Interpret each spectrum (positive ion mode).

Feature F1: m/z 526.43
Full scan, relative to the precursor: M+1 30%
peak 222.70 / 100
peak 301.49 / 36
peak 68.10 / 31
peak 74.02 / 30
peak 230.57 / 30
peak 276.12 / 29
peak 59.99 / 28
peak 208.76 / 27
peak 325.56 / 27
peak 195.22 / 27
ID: Composition C27H60NO8+; not identified further. A better scan would help confirm this. Observed at 7.3 min. Collision energy 30.

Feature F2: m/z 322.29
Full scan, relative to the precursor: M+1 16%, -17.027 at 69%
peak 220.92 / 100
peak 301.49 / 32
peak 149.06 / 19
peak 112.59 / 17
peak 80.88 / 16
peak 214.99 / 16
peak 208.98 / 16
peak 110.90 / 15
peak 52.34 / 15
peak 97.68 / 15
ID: Likely siloxane background ion. A better scan would help confirm this. Observed at 7.3 min. Collision energy 30.

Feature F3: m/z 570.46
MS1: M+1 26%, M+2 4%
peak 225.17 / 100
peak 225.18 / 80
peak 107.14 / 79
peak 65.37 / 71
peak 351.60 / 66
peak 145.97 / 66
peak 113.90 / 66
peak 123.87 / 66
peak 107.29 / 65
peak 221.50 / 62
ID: Composition C29H64NO9+; not identified further. A better scan would help confirm this. Observed at 7.3 min. Collision energy 30.

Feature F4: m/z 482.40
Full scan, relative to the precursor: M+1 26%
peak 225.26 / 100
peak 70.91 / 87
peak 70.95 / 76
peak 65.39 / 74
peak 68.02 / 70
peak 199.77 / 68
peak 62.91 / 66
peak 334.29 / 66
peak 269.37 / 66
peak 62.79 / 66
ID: Composition C25H56NO7+; not identified further. A better scan would help confirm this. Observed at 7.3 min. Collision energy 30.

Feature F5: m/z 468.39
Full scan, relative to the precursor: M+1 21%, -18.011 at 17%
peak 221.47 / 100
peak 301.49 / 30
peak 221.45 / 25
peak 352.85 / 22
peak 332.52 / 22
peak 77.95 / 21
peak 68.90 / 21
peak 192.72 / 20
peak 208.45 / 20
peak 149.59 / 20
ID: Tentative composition C24H54NO7+. A better scan would help confirm this. Observed at 7.3 min. Collision energy 30.

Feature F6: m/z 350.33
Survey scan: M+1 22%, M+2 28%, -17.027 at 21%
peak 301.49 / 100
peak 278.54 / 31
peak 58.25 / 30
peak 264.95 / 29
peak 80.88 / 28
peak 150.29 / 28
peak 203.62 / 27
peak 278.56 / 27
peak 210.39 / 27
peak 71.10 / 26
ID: Tentative composition C19H44NO4+. The call may need more than this one scan. Observed at 7.3 min. Collision energy 30.

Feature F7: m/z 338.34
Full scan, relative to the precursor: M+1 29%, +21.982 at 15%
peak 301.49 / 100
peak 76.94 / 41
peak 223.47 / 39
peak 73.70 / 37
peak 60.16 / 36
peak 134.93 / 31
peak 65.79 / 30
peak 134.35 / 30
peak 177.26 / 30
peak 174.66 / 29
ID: Composition C22H44NO+; not identified further. A better scan would help confirm this. Observed at 7.3 min. Collision energy 30.

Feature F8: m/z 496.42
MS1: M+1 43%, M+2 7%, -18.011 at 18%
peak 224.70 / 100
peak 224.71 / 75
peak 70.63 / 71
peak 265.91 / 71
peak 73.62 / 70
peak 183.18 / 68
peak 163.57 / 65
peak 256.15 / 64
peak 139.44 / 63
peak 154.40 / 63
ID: Tentative composition C26H58NO7+. A better scan would help confirm this. Observed at 7.3 min. Collision energy 30.

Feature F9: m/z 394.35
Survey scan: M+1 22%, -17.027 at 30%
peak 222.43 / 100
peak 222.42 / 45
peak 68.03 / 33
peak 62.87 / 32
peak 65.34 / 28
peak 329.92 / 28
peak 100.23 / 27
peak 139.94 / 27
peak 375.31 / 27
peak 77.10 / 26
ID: Composition C21H48NO5+; not identified further. A better scan would help confirm this. Observed at 7.3 min. Collision energy 30.

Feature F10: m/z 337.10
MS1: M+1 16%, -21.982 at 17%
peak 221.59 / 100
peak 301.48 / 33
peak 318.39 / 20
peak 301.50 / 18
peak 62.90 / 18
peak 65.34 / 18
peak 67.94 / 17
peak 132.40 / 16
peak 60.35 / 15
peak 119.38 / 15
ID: Tentative composition C18H18NaO5+. This ion alone may not settle the call. Observed at 7.4 min. Collision energy 30.

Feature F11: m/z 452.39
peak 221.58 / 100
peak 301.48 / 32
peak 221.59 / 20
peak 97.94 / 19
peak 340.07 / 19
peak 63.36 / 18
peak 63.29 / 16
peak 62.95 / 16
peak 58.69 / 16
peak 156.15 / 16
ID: Composition C24H54NO6+; not identified further. A better scan would help confirm this. The spectrum may be mixed. Observed at 7.4 min. Collision energy 30.

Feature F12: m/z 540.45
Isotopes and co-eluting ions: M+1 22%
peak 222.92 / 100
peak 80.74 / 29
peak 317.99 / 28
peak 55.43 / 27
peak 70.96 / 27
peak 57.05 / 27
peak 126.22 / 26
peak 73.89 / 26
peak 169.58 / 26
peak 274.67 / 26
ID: Composition C28H62NO8+; not identified further. A better scan would help confirm this. Observed at 7.4 min. Collision energy 30.

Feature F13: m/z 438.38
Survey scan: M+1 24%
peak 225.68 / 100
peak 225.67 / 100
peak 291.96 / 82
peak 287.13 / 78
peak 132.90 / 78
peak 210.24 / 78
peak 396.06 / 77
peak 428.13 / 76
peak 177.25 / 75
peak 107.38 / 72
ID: Composition C23H52NO6+; not identified further. A better scan would help confirm this. Observed at 7.4 min. Collision energy 30.

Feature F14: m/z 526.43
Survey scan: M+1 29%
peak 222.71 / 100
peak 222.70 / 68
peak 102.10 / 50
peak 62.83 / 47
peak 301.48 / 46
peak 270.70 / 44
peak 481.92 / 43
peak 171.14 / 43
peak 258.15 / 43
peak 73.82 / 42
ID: Composition C27H60NO8+; not identified further. A better scan would help confirm this. Observed at 7.4 min. Collision energy 30.

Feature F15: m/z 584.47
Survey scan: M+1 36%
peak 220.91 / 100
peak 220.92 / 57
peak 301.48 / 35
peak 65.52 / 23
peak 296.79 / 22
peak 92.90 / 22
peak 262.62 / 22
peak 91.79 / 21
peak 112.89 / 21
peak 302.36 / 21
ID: Tentative composition C30H66NO9+. A better scan would help confirm this. Observed at 7.4 min. Collision energy 30.

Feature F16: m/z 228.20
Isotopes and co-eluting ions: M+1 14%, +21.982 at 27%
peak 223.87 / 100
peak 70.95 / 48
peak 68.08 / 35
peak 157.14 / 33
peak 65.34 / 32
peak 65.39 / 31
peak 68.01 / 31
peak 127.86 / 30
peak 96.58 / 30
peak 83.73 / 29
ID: Composition C13H26NO2+; not identified further. A better scan would help confirm this. Observed at 7.4 min. Collision energy 30.

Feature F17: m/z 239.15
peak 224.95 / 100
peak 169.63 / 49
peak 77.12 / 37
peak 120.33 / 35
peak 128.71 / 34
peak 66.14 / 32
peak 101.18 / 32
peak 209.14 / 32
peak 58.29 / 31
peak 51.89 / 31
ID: Composition C10H23O6+; not identified further. A better scan would help confirm this. The spectrum may be mixed. Observed at 7.4 min. Collision energy 30.

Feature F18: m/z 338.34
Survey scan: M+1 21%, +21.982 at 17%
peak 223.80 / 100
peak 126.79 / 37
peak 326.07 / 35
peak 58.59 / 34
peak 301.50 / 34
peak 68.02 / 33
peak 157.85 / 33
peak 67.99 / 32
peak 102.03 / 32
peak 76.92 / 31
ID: Composition C22H44NO+; not identified further. A better scan would help confirm this. Observed at 7.4 min. Collision energy 30.

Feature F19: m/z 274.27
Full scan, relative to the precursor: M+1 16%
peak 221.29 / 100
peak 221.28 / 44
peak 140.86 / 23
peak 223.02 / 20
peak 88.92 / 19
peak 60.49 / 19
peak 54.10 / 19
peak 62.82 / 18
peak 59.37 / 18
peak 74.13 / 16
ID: Composition C16H36NO2+; not identified further. A better scan would help confirm this. Observed at 7.4 min. Collision energy 30.

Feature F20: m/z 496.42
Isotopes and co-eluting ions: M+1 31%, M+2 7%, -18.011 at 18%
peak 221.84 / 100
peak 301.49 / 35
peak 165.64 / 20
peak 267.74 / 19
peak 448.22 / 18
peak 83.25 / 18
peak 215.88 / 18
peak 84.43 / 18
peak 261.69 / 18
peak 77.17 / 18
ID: Tentative composition C26H58NO7+. A better scan would help confirm this. Observed at 7.4 min. Collision energy 30.

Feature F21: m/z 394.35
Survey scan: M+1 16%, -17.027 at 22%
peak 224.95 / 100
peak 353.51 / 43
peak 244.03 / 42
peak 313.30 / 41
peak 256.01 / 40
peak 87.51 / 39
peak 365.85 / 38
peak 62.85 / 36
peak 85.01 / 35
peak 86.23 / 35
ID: Composition C21H48NO5+; not identified further. A better scan would help confirm this. Observed at 7.4 min. Collision energy 30.

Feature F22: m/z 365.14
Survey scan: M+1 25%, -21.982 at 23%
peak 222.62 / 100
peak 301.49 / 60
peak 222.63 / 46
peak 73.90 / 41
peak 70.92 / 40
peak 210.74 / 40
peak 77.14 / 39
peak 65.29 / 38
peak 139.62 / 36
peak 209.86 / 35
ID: Tentative composition C20H22NaO5+. This ion alone may not settle the call. Observed at 7.4 min. Collision energy 30.

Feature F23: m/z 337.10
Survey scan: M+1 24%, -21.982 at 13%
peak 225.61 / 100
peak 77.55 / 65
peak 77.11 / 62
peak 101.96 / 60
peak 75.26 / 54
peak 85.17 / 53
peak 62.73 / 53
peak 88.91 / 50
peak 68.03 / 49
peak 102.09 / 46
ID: Tentative composition C18H18NaO5+. This ion alone may not settle the call. Observed at 7.5 min. Collision energy 30.

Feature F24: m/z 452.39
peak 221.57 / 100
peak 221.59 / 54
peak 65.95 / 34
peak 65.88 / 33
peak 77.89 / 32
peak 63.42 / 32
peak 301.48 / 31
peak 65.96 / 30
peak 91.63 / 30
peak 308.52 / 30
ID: Composition C24H54NO6+; not identified further. A better scan would help confirm this. The spectrum may be mixed. Observed at 7.5 min. Collision energy 30.

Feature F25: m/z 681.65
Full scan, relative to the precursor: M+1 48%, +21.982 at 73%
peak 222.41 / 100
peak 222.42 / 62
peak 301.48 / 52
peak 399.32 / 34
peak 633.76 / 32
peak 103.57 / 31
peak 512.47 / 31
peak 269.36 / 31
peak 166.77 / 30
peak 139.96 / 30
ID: Composition C42H85N2O4+; not identified further. A better scan would help confirm this. Observed at 7.5 min. Collision energy 30.

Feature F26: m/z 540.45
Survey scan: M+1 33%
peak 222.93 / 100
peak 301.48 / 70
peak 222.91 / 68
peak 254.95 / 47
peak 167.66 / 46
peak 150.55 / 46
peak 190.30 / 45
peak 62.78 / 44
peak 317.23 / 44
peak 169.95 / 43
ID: Composition C28H62NO8+; not identified further. A better scan would help confirm this. Observed at 7.5 min. Collision energy 30.

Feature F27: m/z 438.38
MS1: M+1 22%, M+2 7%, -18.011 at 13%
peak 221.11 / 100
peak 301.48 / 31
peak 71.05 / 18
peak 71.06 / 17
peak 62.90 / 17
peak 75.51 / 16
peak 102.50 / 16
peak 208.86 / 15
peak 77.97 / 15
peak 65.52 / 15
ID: Composition C23H52NO6+; not identified further. A better scan would help confirm this. Observed at 7.5 min. Collision energy 30.

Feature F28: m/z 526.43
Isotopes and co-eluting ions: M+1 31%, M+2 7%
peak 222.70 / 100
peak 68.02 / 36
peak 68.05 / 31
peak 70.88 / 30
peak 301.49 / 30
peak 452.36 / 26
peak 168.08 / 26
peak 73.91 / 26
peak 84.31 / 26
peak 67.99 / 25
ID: Composition C27H60NO8+; not identified further. A better scan would help confirm this. Observed at 7.5 min. Collision energy 30.

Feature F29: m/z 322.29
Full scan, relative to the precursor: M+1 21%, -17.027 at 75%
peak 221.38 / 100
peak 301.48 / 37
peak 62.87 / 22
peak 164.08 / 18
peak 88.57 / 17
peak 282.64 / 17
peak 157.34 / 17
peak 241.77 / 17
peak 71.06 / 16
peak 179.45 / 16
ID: Likely siloxane background ion. A better scan would help confirm this. Observed at 7.5 min. Collision energy 30.

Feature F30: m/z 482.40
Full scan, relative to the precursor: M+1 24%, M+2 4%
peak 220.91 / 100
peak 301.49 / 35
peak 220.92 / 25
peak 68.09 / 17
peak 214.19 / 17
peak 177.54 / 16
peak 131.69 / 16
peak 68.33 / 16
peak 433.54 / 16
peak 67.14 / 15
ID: Composition C25H56NO7+; not identified further. A better scan would help confirm this. Observed at 7.5 min. Collision energy 30.

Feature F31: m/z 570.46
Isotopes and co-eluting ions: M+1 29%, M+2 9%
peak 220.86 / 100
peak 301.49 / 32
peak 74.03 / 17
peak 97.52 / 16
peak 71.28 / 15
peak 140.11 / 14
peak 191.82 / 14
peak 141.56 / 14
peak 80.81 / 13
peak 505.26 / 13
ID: Composition C29H64NO9+; not identified further. A better scan would help confirm this. Observed at 7.5 min. Collision energy 30.

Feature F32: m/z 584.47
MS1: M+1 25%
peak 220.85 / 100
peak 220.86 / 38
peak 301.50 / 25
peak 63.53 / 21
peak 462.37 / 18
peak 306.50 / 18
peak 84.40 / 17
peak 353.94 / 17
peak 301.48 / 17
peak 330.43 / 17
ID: Composition C30H66NO9+; not identified further. A better scan would help confirm this. Observed at 7.5 min. Collision energy 30.

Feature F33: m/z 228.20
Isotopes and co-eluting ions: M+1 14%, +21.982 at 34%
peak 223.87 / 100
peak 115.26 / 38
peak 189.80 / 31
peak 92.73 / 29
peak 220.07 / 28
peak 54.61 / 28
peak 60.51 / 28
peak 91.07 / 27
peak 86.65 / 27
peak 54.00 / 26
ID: Composition C13H26NO2+; not identified further. A better scan would help confirm this. Observed at 7.5 min. Collision energy 30.

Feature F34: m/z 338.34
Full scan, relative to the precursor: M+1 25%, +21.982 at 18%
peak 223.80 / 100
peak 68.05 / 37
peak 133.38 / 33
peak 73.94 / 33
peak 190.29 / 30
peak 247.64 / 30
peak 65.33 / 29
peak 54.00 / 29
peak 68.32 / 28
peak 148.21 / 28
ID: Composition C22H44NO+; not identified further. A better scan would help confirm this. Observed at 7.5 min. Collision energy 30.

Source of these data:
MS platform: Thermo Q Exactive HF-X Orbitrap
Study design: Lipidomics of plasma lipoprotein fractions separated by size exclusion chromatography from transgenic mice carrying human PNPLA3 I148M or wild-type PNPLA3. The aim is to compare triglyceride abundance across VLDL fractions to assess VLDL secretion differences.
Method: reversed phase C30, polarity switching
Run type: pooled QC
Sample metadata: chromatography: Reversed phase; Thermo Accucore C30 (150 x 2.1 mm, 2.6 µm); material: Blood (plasma); sec fraction: QC Pool
Data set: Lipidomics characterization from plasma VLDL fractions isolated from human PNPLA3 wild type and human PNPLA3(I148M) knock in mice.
